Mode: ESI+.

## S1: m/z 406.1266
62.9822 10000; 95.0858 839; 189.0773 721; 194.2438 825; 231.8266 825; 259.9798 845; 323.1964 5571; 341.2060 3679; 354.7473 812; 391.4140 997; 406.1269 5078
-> The ion is C21H21NNaO6+. This ion alone may not settle the call. Much of the strong signal is not assigned to this ion. It comes off at 5.1 min.

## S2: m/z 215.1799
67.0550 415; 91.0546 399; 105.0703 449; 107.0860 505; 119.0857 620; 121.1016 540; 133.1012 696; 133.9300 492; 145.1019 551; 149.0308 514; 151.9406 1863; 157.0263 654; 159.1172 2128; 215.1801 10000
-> Best ion formula, uncertain: C16H23+. This scan alone may not settle the call. It comes off at 6.7 min.
Peak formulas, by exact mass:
  m/z 215.1801 C16H23+ precursor
  m/z 159.1172 C12H15+ (loss of C4H8)
  m/z 145.1019 C11H13+ (loss of C5H10)
  m/z 133.1012 C10H13+ (loss of C6H10)
  m/z 121.1016 C9H13+ (loss of C7H10)
  m/z 119.0857 C9H11+ (loss of C7H12)
  m/z 107.0860 C8H11+
  m/z 105.0703 C8H9+
  m/z 91.0546 C7H7+
  m/z 67.0550 C5H7+

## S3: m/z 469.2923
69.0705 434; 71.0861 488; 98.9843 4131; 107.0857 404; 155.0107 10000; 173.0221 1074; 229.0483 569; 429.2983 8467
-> Tentatively the lipid LPG O-16:1 (C22H45O8P, [M+H]+). It comes off at 6.8 min.
Peak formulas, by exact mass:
  m/z 229.0483 C6H14O7P+
  m/z 173.0221 C3H10O6P+
  m/z 155.0107 C3H8O5P+
  m/z 107.0857 C8H11+
  m/z 98.9843 H4O4P+
  m/z 71.0861 C5H11+
  m/z 69.0705 C5H9+

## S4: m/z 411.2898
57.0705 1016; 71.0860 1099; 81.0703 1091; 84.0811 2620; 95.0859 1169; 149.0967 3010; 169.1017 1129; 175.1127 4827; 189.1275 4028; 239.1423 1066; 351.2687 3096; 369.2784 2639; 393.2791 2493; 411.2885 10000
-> Mass differences fit H2O to 393.2791, C2H4O2 to 351.2687. Fragments with one fitting formula: 169.1017 C13H13+, 149.0967 C10H13O+, 95.0859 C7H11+, 84.0811 C5H10N+, 81.0703 C6H9+, 71.0860 C5H11+, 57.0705 C4H9+. It comes off at 6.2 min.

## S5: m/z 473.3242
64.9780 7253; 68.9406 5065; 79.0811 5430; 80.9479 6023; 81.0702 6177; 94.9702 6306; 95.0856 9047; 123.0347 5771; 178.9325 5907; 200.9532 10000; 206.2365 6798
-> Best ion formula, uncertain: C27H46NaO5+. This ion alone may not settle the call. It comes off at 6.0 min.

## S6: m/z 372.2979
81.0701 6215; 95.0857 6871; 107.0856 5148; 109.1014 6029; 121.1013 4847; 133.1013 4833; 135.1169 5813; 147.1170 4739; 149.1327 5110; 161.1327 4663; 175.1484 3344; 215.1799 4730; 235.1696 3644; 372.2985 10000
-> Best ion formula, uncertain: C25H39O2+. The selected precursor is its M+1 isotope peak. It comes off at 6.8 min.

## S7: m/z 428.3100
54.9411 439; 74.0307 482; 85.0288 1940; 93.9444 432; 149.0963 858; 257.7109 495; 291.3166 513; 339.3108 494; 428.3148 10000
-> Fragments with one fitting formula: 149.0963 C10H13O+, 85.0288 C4H5O2+. It comes off at 7.3 min.

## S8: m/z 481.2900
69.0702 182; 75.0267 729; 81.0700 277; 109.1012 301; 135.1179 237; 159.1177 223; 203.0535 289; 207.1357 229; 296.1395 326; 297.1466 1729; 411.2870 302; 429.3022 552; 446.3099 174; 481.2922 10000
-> Fragments with one fitting formula: 159.1177 C12H15+, 109.1012 C8H13+, 81.0700 C6H9+, 69.0702 C5H9+. It comes off at 5.1 min.

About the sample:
Sample origin: Rattus norvegicus
Instrument: Q Exactive
Preparation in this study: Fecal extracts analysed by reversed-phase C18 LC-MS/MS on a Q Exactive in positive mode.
Setting: normal light-dark cycle
Treatment: control diet
Material: feces
Study: ONR Primary - Rat - fecal
Accession: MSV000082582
